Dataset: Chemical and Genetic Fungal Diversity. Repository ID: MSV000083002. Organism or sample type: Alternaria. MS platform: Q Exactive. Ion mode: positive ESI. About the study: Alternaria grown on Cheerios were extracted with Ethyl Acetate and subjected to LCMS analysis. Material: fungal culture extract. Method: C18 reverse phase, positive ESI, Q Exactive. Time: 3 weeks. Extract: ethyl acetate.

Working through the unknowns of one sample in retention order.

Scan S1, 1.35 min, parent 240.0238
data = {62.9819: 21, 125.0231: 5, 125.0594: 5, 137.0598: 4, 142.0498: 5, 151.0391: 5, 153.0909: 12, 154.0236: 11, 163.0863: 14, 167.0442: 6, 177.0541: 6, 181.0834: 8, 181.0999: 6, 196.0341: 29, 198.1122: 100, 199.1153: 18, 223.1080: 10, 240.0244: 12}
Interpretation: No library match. No formula scored well. Neutral losses: CO2 to 196.0341, C3H2O3 to 154.0236.

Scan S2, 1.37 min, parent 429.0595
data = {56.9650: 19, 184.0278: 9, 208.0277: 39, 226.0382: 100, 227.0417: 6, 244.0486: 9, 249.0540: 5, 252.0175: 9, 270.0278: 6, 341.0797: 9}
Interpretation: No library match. Formula candidates: C16H17N2O10S+, score 0.13.

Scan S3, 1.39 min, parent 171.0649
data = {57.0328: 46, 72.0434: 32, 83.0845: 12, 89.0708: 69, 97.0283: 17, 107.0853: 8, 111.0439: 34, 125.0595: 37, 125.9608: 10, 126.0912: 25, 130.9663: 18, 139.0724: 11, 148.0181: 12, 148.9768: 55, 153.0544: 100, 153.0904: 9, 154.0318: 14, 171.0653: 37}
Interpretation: Main product ions: 153.0544 C8H9O3+, 57.0328 C3H5O+. C8H11O4+; most likely C8H10O4 as [M+H]+. No structure assigned. Confidence 0.83.

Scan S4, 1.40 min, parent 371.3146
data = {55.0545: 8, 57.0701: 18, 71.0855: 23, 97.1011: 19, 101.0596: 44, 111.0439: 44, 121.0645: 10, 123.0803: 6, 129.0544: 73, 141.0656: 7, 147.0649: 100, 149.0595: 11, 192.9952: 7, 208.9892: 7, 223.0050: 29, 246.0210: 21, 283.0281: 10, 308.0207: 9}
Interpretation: Main product ions: 147.0649 C6H11O4+, 129.0544 C6H9O3+, 111.0439 C6H7O2+, 101.0596 C5H9O2+. Likely Di(2-ethylhexyl) adipate, CCCCC(CC)COC(=O)CCCCC(=O)OCC(CC)CCCC (C22H42O4, [M+H]+). Class: Fatty Acyls. Confidence 0.84.
Chance of each structure for C22H42O4 [M+H]+: Di(2-ethylhexyl) adipate, CCCCC(CC)COC(=O)CCCCC(=O)OCC(CC)CCCC 84% | something else 16%

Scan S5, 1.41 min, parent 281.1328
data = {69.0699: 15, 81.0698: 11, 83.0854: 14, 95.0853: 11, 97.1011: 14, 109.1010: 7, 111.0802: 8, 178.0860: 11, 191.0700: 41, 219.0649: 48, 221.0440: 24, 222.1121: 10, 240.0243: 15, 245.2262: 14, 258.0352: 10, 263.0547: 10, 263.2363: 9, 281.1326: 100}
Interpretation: Tentative composition C9H18N6NaO3+. Another ion of the same compound would help confirm this.

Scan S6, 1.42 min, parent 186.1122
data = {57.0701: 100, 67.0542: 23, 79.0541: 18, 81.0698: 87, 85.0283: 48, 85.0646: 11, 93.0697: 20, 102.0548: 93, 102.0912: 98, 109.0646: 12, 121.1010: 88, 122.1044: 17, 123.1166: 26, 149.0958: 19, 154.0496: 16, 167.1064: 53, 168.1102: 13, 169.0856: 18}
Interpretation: Fragments: 102.0912 C5H12NO+, 102.0548 C4H8NO2+, 81.0698 C6H9+, 57.0701 C4H9+. C9H16NO3+; most likely C9H15NO3 as [M+H]+. No structure assigned. Confidence 0.81.
Chance of each structure for C9H15NO3 [M+H]+: CC(=O)CC(=O)NC(=O)CC(C)C (in silico) 7% | 2-methyl-N-(3-oxobutanoyl)butanamide, CCC(C)C(=O)NC(=O)CC(C)=O 6% | N-(3-oxobutanoyl)pentanamide, CCCCC(=O)NC(=O)CC(C)=O 4% | something else 83%

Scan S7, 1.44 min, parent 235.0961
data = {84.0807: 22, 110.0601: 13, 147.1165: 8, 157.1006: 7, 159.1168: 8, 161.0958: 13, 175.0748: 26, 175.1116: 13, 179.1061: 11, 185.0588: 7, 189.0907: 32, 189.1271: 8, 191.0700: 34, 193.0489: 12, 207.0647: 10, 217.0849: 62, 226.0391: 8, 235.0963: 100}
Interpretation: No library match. No formula scored well. Neutral losses: H2O to 217.0849, CH2O2 to 189.0907, C2H4O2 to 175.0748, C2H2O3 to 161.0958. Low-mass fragments fit 159.1168 C12H15+, 157.1006 C12H13+, 147.1165 C11H15+, 110.0601 C6H8NO+, 84.0807 C5H10N+.

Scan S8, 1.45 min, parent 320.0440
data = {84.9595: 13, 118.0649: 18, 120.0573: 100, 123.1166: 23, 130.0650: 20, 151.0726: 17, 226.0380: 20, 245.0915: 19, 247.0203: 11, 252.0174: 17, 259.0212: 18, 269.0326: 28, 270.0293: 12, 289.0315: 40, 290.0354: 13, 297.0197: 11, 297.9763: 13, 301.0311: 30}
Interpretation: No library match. No formula scored well. Low-mass fragments fit 130.0650 C9H8N+, 118.0649 C8H8N+.

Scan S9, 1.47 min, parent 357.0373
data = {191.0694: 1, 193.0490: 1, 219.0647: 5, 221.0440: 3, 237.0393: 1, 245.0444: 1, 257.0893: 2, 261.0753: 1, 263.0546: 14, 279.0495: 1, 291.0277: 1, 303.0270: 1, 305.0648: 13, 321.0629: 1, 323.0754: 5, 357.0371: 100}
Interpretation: Tentatively CC(=O)Nc1ccc(C(O)C(CO)NC(=O)C(Cl)Cl)cc1 (C13H16Cl2N2O4, [M+Na]+). Another ion of the same compound would help confirm this. Confidence 0.60.

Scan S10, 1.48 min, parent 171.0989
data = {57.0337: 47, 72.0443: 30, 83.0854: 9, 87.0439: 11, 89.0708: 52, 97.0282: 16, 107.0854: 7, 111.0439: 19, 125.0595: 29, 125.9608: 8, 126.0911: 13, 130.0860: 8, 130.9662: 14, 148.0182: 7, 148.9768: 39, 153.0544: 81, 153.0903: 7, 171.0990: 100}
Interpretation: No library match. No formula scored well. Low-mass fragments fit 130.0860 C6H12NO2+, 126.0911 C7H12NO+, 125.0595 C7H9O2+, 111.0439 C6H7O2+, 97.0282 C5H5O2+.

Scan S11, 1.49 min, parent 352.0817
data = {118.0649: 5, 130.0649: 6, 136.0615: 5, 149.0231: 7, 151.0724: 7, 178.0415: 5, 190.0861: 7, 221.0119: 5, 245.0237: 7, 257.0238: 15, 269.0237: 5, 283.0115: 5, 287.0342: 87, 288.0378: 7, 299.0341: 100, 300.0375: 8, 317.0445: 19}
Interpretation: Fragments: 317.0445 C13H15Cl2N2O3+, 299.0341 C13H13Cl2N2O2+, 287.0342 C12H13Cl2N2O2+. Tentatively CC(=O)Nc1ccc(C(O)C(CO)NC(=O)C(Cl)Cl)cc1 (C13H16Cl2N2O4, [M+NH4]+). Class: Benzene and substituted derivatives. Confidence 0.66.
Chance of each structure for C13H16Cl2N2O4 [M+NH4]+: CC(=O)Nc1ccc(C(O)C(CO)NC(=O)C(Cl)Cl)cc1 66% | CC(=O)Nc1cccc(C(O)C(CO)NC(=O)C(Cl)Cl)c1 (in silico) 3% | something else 31%

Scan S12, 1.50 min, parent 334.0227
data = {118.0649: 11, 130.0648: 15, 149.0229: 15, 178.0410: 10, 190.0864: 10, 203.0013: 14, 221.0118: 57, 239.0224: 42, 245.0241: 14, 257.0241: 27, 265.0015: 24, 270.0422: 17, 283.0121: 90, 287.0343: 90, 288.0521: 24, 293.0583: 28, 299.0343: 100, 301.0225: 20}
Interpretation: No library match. No formula scored well. Low-mass fragments fit 130.0648 C9H8N+, 118.0649 C8H8N+.

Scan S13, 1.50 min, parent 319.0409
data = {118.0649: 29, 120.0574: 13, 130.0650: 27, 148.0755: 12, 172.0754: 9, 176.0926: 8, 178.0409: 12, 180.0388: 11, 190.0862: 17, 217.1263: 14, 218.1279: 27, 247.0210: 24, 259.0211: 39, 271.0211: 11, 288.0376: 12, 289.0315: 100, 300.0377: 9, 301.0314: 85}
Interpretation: Likely metal adduct ion. Confidence 0.62.

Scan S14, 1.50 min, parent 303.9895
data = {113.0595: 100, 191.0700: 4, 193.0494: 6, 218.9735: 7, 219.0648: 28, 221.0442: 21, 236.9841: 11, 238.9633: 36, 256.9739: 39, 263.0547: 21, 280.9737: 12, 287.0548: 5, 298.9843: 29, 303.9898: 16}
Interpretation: Tentative composition C13H9Cl2NNaO2+. Another ion of the same compound would help confirm this.

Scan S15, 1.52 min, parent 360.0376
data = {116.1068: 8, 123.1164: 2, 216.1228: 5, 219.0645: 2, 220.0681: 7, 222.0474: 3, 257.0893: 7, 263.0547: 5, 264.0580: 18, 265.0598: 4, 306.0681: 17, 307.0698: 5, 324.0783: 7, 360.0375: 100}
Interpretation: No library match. No formula scored well. Low-mass fragments fit 123.1164 C9H15+, 116.1068 C6H14NO+.

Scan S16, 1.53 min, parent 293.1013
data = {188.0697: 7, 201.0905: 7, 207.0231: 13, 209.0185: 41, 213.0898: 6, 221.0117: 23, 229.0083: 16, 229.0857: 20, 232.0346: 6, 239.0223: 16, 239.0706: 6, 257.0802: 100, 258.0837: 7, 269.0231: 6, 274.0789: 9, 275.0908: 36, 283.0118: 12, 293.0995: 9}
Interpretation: Assigned ions: 275.0908 C15H15O5+, 257.0802 C15H13O4+, 229.0857 C14H13O3+, 201.0905 C13H13O2+. Tentatively Altenuene, COc1cc(O)c2c(c1)C1=CC(O)C(O)CC1(C)OC2=O (C15H16O6, [M+H]+). Confidence 0.60.
Chance of each structure for C15H16O6 [M+H]+: Altenuene, COc1cc(O)c2c(c1)C1=CC(O)C(O)CC1(C)OC2=O 60% | something else 40%

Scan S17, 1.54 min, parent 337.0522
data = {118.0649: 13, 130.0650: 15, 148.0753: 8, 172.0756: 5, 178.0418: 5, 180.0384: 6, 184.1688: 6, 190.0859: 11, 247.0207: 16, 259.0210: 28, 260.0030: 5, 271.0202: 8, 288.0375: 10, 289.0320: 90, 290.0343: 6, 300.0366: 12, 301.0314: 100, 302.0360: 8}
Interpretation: Tentative composition C13H17Cl2N2O4+. The selected precursor is its M+2 isotope peak.

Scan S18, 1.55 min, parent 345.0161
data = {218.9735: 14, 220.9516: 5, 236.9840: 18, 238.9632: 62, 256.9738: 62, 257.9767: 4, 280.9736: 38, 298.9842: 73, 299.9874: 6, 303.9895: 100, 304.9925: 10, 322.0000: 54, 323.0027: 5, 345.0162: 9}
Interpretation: Likely inorganic or metal-containing ion. Confidence 0.80.

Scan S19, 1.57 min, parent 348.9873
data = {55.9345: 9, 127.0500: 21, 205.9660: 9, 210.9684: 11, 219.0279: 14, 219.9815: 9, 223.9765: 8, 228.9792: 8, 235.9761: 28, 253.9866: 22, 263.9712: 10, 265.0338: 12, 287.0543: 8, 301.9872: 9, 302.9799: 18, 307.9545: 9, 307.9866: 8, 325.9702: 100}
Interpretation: Likely inorganic or metal-containing ion. Confidence 0.80.

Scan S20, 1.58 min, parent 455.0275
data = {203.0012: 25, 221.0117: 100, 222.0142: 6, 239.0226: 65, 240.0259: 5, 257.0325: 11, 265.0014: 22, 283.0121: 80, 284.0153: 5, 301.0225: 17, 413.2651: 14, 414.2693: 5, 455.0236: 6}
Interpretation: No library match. No formula scored well.

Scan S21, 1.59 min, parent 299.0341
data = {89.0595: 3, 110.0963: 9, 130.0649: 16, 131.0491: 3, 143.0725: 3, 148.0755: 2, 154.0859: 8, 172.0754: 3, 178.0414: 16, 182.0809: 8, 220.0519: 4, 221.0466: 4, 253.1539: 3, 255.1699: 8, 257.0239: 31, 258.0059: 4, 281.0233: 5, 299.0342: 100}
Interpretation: Fragments: 257.0239 C11H11Cl2N2O+, 130.0649 C9H8N+. C13H13Cl2N2O2+; most likely C13H12Cl2N2O2 as [M+H]+. No structure assigned. Confidence 0.83.

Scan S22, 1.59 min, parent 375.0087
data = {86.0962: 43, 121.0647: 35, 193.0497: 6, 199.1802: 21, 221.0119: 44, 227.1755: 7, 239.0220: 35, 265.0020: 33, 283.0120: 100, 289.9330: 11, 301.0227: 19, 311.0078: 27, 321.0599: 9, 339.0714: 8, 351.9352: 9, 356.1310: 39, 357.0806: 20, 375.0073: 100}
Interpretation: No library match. No formula scored well. Low-mass fragments fit 121.0647 C8H9O+, 86.0962 C5H12N+.

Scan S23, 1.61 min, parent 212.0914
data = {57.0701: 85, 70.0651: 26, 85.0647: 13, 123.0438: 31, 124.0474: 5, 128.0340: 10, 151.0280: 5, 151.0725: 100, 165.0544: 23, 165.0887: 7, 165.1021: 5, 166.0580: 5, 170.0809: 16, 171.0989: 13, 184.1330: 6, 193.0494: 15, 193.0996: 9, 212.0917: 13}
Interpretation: Ion formula C10H14NO4+; adduct and structure open. This scan alone may not settle the call. Confidence 0.97.

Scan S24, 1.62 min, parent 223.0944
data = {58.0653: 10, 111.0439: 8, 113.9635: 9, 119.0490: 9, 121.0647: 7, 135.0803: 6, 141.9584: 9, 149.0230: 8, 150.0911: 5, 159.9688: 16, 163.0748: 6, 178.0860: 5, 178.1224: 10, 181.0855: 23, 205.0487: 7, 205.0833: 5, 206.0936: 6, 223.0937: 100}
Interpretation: Tentative composition C10H16NaO4+. Another ion of the same compound would help confirm this.

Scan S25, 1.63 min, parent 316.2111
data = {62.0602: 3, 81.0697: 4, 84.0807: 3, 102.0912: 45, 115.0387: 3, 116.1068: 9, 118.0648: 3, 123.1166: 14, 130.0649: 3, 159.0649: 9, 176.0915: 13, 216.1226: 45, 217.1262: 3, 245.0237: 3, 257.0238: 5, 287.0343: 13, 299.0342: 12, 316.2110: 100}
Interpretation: Peaks explained: 216.1226 C10H18NO4+, 176.0915 C7H14NO4+, 159.0649 C7H11O4+, 123.1166 C9H15+, 116.1068 C6H14NO+, 102.0912 C5H12NO+. [M+H]+ of C16H29NO5; a weak lead is COC(=O)CCC(=O)OCCN1C(C)(C)CC(O)CC1(C)C or something close to it. Confidence 0.50.
Chance of each structure for C16H29NO5 [M+H]+: COC(=O)CCC(=O)OCCN1C(C)(C)CC(O)CC1(C)C 12% | C=C(CC(=O)OC)OOCCN1C(C)(C)CC(O)CC1(C)C 3% | something else 85%
